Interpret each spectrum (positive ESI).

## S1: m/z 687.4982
strong (>30%): 81.0700 [C6H9+] 95.0855 [C7H11+] 575.5036 [C37H67O4+] 576.5066
medium (5-30%): 83.0857 [C6H11+] 85.1021 [C6H13+] 97.1022 [C7H13+] 102.0677 109.1013 [C8H13+] 121.1026 123.1182 169.0261 [C4H10O5P+] 313.2776 577.5150
ID: C38H72O8P+; most likely C38H71O8P as [M+H]+. No structure assigned. Class: Glycerophospholipids. (p = 0.84). Eluted at 5.1 min.
Chance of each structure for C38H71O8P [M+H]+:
  0.21 CCCCCC=CCC=CCCCCCCCC(=O)OC(COC(=O)CCCCCCCCCCCCCCC)COP(=O)(O)OC
  0.05 CCCCCCCC=CCCCCCCCC(=O)OCC(COP(=O)(O)OC)OC(=O)CCCCCCCC=CCCCCCCC
  0.74 none of these

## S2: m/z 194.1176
strong (>30%): 135.0440 [C8H7O2+ (C3H9N lost)] 194.1175 [C11H16NO2+ precursor]
medium (5-30%): 113.9637 131.9743 136.0475 178.0499
weak (<5%): 95.0491 [C6H7O+ (C5H9NO lost)] 107.0490 [C7H7O+ (C4H9NO lost)] 150.0548 [C8H8NO2+ (C3H8 lost)] 167.0702
ID: Ion formula probably C11H16NO2+. (p = 0.79). Eluted at 5.3 min.

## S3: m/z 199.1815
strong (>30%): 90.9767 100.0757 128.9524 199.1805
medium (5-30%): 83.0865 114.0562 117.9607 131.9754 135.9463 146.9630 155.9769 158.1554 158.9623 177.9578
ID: Ion formula probably C11H23N2O+. The call may need more than this one scan. Eluted at 5.1 min.

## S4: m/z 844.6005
strong (>30%): 81.0701 [C6H9+] 95.0856 [C7H11+] 659.5972 [C43H79O4+] 660.6008
medium (5-30%): 83.0857 [C6H11+] 85.1012 [C6H13+] 93.0707 [C7H9+] 97.1014 [C7H13+] 102.0686 109.1013 [C8H13+] 117.0921 123.1168 [C9H15+] 184.0734 [C5H15NO4P+] 665.6408 [C43H85O4+]
ID: C46H87NO10P+; most likely C46H86NO10P as [M+H]+. No structure assigned. Class: Glycerophospholipids. (p = 0.84). Eluted at 5.3 min.

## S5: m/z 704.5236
strong (>30%): 575.5033 [C37H67O4+] 576.5071
medium (5-30%): 81.0700 [C6H9+] 83.0857 [C6H11+] 85.1013 [C6H13+] 93.0700 [C7H9+] 95.0855 [C7H11+] 97.1013 [C7H13+] 109.1013 [C8H13+] 121.1011 [C9H13+] 123.1167 [C9H15+] 136.0621 169.0262 [C4H10O5P+] 577.5175 [C37H69O4+]
ID: C38H75NO8P+; most likely C38H71O8P as [M+NH4]+. No structure assigned. Class: Glycerophospholipids. (p = 0.96). Eluted at 5.1 min.
Chance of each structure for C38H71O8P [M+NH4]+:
  0.30 CCCCCC=CCC=CCCCCCCCC(=O)OC(COC(=O)CCCCCCCCCCCCCCC)COP(=O)(O)OC
  0.04 CCCCCC=CCC=CCCCCCCCC(=O)OCC(COP(=O)(O)OC)OC(=O)CCCCCCCCCCCCCCC (in silico)
  0.66 none of these

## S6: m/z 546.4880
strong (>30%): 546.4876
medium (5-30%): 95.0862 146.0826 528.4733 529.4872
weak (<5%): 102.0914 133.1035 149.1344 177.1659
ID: Ion formula probably C35H64NO3+. Eluted at 5.1 min.

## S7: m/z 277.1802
strong (>30%): 235.1693 [C15H23O2+ (C2H2O lost)] 277.1794 [C17H25O3+ precursor]
medium (5-30%): 165.0548 [C9H9O3+] 179.1091 236.1725
weak (<5%): 147.0459 149.0251 235.1473
ID: The ion is C17H25O3+. This scan alone may not settle the call. (p = 0.97). Eluted at 5.3 min.
Chance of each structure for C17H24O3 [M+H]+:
  0.08 (3,6-ditert-butyl-2-formylphenyl) acetate, CC(=O)Oc1c(C(C)(C)C)ccc(C(C)(C)C)c1C=O
  0.03 (2,6-ditert-butyl-4-formylphenyl) acetate, CC(=O)Oc1c(C(C)(C)C)cc(C=O)cc1C(C)(C)C
  0.03 CC(=O)OC=C1C=C(C(C)(C)C)C(=O)C(C(C)(C)C)=C1
  0.86 none of these

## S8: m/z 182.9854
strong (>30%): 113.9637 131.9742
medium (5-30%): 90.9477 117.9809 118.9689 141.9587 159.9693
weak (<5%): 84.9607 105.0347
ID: Likely inorganic or metal-containing ion. (p = 0.80). Eluted at 5.1 min.

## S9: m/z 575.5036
strong (>30%): 81.0701 [C6H9+] 83.0856 [C6H11+] 95.0856 [C7H11+] 109.1012 [C8H13+] 123.1168 [C9H15+] 575.5035 [C37H67O4+ precursor]
medium (5-30%): 79.0551 [C6H7+] 85.1014 [C6H13+] 93.0700 [C7H9+] 97.1022 [C7H13+] 121.1025 133.1027 239.2403 263.2411
ID: Ion formula probably C37H67O4+. This scan alone may not settle the call. (p = 0.78). Eluted at 5.1 min.

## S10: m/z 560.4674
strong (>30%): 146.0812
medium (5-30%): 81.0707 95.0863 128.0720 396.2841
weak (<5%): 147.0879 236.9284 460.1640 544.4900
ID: Formula candidates: C35H62NO4+ (score 0.66, explains 53%). Assuming C35H62NO4+: peaks explained: 146.0812 C6H12NO3+, 95.0863 C7H11+, 81.0707 C6H9+. Eluted at 5.2 min.

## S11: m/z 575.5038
strong (>30%): 81.0700 [C6H9+] 83.0857 [C6H11+] 95.0855 [C7H11+] 109.1012 [C8H13+] 575.5034 [C37H67O4+ precursor]
medium (5-30%): 79.0551 [C6H7+] 85.1014 [C6H13+] 91.0543 [C7H7+] 93.0699 [C7H9+] 97.1012 [C7H13+] 121.1011 [C9H13+] 123.1169 [C9H15+] 239.2371 [C16H31O+] 447.3467 [C28H47O4+]
ID: Ion formula probably C37H67O4+. The call may need more than this one scan. (p = 0.69). Eluted at 5.2 min.

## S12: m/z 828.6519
strong (>30%): 687.6282 [C45H83O4+] 688.6319
medium (5-30%): 81.0700 [C6H9+] 83.0863 [C6H11+] 85.1018 [C6H13+] 95.0856 [C7H11+] 97.1018 [C7H13+] 109.1024 184.0761 [C12H10NO+] 645.5963 689.6462 [C45H85O4+]
weak (<5%): 107.0866 [C8H11+] 121.1025 123.1177 [C9H15+]
ID: Ion formula probably C47H91NO8P+. Class: Glycerophospholipids. This scan alone may not settle the call. (p = 0.85). Eluted at 5.1 min.

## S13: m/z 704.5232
strong (>30%): 95.0855 [C7H11+] 575.5034 [C37H67O4+] 576.5066
medium (5-30%): 81.0700 [C6H9+] 83.0857 [C6H11+] 85.1012 [C6H13+] 93.0698 [C7H9+] 97.1013 [C7H13+] 107.0857 [C8H11+] 109.1013 [C8H13+] 123.1167 [C9H15+] 169.0263 [C4H10O5P+] 577.5149
weak (<5%): 447.3475
ID: C38H75NO8P+; most likely C38H71O8P as [M+NH4]+. No structure assigned. Class: Glycerophospholipids. (p = 0.95). Eluted at 5.2 min.
Chance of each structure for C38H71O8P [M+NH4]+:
  0.30 CCCCCC=CCC=CCCCCCCCC(=O)OC(COC(=O)CCCCCCCCCCCCCCC)COP(=O)(O)OC
  0.04 CCCCCC=CCC=CCCCCCCCC(=O)OCC(COP(=O)(O)OC)OC(=O)CCCCCCCCCCCCCCC (in silico)
  0.66 none of these

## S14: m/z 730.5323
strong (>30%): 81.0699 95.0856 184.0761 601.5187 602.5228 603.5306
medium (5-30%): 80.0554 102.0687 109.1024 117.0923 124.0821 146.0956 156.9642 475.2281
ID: Unassigned. Eluted at 5.2 min.

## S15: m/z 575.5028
strong (>30%): 81.0700 [C6H9+] 95.0855 [C7H11+] 109.1012 [C8H13+] 575.5034 [C37H67O4+ precursor]
medium (5-30%): 79.0544 [C6H7+] 83.0857 [C6H11+] 85.1013 [C6H13+] 93.0700 [C7H9+] 97.1013 [C7H13+] 107.0854 [C8H11+] 121.1012 [C9H13+] 123.1168 [C9H15+] 263.2372 [C18H31O+] 447.3469 [C28H47O4+]
ID: Ion formula probably C37H67O4+. The call may need more than this one scan. (p = 0.64). Eluted at 5.3 min.

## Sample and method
Species: Zea mays
Instrument: Q-Exactive
Preparation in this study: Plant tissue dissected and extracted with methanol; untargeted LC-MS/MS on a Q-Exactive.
Material: corn plant tissue
Extract: methanol
Treatment: untreated control
Dataset: Corn-Bacillus Interaction V
